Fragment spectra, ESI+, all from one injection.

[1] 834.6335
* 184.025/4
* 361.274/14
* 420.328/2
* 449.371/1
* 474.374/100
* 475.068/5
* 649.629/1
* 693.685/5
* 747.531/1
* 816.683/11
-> Best ion formula, uncertain: C49H89NO7P+. A better scan would help confirm this. RT = 56.6 min

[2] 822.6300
* 184.030/100
* 185.023/4
* 460.330/5
* 461.458/7
* 462.391/5 C29H52NO3+
* 523.552/3
* 549.564/6
* 551.511/5
* 554.408/2
* 630.633/3
* 637.568/6 C47H73+ (CH16NO7P lost)
* 639.572/3
* 642.655/37
* 644.738/5
* 660.673/16
* 681.616/64
* 762.824/4
* 763.610/39
* 764.592/3
* 779.618/13
* 804.660/6
* 805.733/2
-> Likely formula C48H88NO7P ([M+H]+, ion C48H89NO7P+). Confidence 0.71. RT = 55.1 min

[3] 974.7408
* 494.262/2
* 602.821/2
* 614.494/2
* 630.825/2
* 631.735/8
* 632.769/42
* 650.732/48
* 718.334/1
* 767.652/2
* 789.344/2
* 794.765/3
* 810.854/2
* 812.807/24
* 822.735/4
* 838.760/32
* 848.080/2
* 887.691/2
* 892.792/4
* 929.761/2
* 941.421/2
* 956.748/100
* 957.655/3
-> Best ion formula, uncertain: C54H104NO13+. A better scan would help confirm this. RT = 56.8 min

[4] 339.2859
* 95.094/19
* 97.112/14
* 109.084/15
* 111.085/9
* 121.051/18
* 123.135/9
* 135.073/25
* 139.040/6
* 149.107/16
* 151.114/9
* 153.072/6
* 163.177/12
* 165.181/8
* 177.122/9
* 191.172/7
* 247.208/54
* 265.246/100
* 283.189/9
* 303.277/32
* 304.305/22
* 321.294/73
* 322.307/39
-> Best ion formula, uncertain: C21H39O3+. A better scan would help confirm this. Much of the strong signal is not assigned to this ion. RT = 56.6 min

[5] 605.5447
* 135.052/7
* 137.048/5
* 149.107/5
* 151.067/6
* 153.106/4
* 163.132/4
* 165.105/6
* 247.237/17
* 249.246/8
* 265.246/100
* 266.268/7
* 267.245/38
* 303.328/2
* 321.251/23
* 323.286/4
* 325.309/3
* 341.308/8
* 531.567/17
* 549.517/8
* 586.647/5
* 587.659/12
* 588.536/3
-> Best ion formula, uncertain: C39H73O4+. RT = 55.8 min

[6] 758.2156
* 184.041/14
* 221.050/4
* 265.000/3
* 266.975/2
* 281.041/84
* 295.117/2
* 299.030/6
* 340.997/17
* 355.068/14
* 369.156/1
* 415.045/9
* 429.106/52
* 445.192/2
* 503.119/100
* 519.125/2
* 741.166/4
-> Likely siloxane background ion. A better scan would help confirm this. Confidence 0.93. RT = 55.4 min

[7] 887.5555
* 264.962/2
* 269.249/1
* 282.962/34
* 283.933/1
* 287.239/1
* 341.375/4 C23H49O+
* 343.298/3
* 583.448/2
* 603.279/3
* 605.596/15 C44H77+
* 627.578/100 C39H80O3P+
* 628.659/2
* 629.658/1
* 645.654/3
* 704.712/1
* 827.667/2
* 828.667/4
* 869.483/4
* 870.259/2
-> Likely formula C47H83O13P ([M+H]+, ion C47H84O13P+). A better scan would help confirm this. Confidence 0.71. RT = 55.9 min

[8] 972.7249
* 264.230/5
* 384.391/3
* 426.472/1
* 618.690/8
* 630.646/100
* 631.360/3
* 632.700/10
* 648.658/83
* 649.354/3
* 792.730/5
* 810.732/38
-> Best ion formula, uncertain: C54H102NO13+. A better scan would help confirm this. RT = 55.6 min

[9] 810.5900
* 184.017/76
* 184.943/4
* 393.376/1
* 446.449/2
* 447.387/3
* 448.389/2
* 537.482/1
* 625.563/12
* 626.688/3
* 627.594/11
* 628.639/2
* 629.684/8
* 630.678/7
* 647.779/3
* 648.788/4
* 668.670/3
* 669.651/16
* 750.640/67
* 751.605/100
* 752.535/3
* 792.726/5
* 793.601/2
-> Best ion formula, uncertain: C46H85NO8P+. A better scan would help confirm this. RT = 54.9 min

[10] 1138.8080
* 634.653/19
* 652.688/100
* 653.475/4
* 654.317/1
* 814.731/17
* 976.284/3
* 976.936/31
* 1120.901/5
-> Best ion formula, uncertain: C60H116NO18+. A better scan would help confirm this. RT = 56.8 min

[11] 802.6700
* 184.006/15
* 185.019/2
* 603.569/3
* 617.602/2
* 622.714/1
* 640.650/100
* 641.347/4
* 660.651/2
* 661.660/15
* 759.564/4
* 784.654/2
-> Best ion formula, uncertain: C46H92NO9+. A better scan would help confirm this. RT = 55.3 min

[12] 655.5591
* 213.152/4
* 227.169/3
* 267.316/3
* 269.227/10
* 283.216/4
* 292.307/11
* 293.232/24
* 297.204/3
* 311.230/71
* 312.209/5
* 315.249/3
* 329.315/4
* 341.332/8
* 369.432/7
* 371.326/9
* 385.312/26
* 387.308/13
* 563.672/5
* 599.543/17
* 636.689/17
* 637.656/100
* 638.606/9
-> Best ion formula, uncertain: C43H75O4+. A better scan would help confirm this. Much of the strong signal is not assigned to this ion. RT = 56.6 min

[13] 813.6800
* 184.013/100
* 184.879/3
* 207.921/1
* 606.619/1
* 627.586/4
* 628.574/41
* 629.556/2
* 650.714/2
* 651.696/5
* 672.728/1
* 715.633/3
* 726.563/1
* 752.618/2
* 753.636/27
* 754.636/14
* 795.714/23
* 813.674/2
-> Best ion formula, uncertain: C47H94N2O6P+. A better scan would help confirm this. RT = 56.6 min

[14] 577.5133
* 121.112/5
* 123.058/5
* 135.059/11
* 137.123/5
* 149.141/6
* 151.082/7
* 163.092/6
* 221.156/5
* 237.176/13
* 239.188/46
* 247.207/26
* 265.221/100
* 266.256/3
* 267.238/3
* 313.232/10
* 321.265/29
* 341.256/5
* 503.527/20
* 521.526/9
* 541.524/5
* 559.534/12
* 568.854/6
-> Composition C37H69O4+; not identified further. A better scan would help confirm this. RT = 56.6 min

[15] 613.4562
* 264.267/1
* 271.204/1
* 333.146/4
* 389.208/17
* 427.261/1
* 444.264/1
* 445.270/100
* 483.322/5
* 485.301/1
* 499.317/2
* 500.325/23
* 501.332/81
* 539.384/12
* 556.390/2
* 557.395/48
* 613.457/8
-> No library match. Tentative formulas, best first: C42H61O3+ 0.77. Top candidate: [M+H]+ of C42H60O3. Assuming C42H61O3+: fragment formulas: 557.395 C38H53O3+, 539.384 C38H51O2+, 501.332 C34H45O3+, 483.322 C34H43O2+, 445.270 C30H37O3+, 389.208 C26H29O3+. Mass differences fit C4H8 to 557.395. RT = 56.1 min

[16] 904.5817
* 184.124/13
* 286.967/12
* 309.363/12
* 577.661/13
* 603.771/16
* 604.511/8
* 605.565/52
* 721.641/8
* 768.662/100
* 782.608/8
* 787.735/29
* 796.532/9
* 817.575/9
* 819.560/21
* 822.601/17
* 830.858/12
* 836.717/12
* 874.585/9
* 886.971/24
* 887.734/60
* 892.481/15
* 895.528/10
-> Best ion formula, uncertain: C47H87NO13P+. Much of the strong signal is not assigned to this ion. RT = 55.3 min

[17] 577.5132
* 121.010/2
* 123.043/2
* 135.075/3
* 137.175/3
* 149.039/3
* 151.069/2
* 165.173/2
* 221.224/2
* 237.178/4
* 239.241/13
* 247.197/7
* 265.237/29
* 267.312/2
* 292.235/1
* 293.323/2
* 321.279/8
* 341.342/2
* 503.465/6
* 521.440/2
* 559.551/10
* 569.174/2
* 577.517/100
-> Composition C37H69O4+; not identified further. A better scan would help confirm this. RT = 55.4 min

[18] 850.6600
* 184.035/44 C4H11NO5P+
* 184.864/2
* 551.517/4
* 577.572/7
* 579.605/1
* 651.613/13
* 665.624/2
* 667.682/1
* 709.669/100
* 710.711/2
* 719.672/1
* 749.582/1
* 763.640/1
* 768.734/1
* 782.632/4
* 790.658/12
* 791.654/10
* 792.678/4
* 832.506/3
* 833.661/2
-> Best ion formula, uncertain: C50H93NO7P+. RT = 56.2 min

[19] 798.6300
* 183.984/100
* 184.995/5
* 185.992/2
* 459.206/7
* 460.260/6
* 530.395/2
* 591.529/2
* 599.586/4
* 613.560/8
* 615.619/3
* 655.581/2
* 656.591/2
* 657.589/56 C40H82O4P+ (C6H7NO3 lost)
* 658.616/2
* 675.689/2
* 738.688/37
* 739.580/79 C43H82NO6P+•
* 740.501/8
* 755.578/16 C43H82NO7P+•
* 756.540/4
* 780.541/4
* 781.549/2
-> Best ion formula, uncertain: C46H89NO7P+. A better scan would help confirm this. Confidence 0.70. RT = 55.1 min

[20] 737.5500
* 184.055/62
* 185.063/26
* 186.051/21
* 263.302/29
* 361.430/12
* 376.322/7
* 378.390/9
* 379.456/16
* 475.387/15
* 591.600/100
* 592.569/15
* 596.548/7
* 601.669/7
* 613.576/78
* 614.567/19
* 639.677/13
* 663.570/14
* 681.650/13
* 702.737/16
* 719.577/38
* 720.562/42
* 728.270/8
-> Best ion formula, uncertain: C42H78N2O6P+. A better scan would help confirm this. RT = 55.8 min

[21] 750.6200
* 184.023/100 C7H6NO5+
* 185.009/29
* 186.036/10
* 266.313/1
* 359.259/6
* 361.264/11
* 364.267/58 C18H38NO6+
* 365.264/4
* 366.226/2
* 371.042/3
* 371.998/2
* 386.295/2
* 387.280/27
* 390.288/46 C28H38O+•
* 392.289/21 C24H40O4+•
* 609.593/7 C43H77O+ (C2H7NO6 lost)
* 626.620/20 C43H80NO+ (C2H4O6 lost)
* 707.562/4
* 732.570/22
* 750.628/3
-> Best ion formula, uncertain: C45H84NO7+. A better scan would help confirm this. Confidence 0.71. RT = 54.9 min

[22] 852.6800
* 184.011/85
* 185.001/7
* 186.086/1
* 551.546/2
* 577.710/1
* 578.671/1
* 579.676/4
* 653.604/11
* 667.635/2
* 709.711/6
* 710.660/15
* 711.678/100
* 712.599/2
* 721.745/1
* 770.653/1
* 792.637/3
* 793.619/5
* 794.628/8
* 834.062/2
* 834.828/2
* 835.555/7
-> Best ion formula, uncertain: C50H95NO7P+. A better scan would help confirm this. RT = 55.1 min

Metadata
Sample origin: Homo sapiens
MS platform: LTQ Orbitrap Velos
Preparation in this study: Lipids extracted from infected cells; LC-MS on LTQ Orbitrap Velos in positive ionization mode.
Treatment: icSARS-CoV infection
Dose: MOI 5
Strain: 2B4
Method: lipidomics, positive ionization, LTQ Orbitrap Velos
Time: 24 h post-infection
Material: cells
Project: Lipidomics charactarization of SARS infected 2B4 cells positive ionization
Tags: proteomics
Accession: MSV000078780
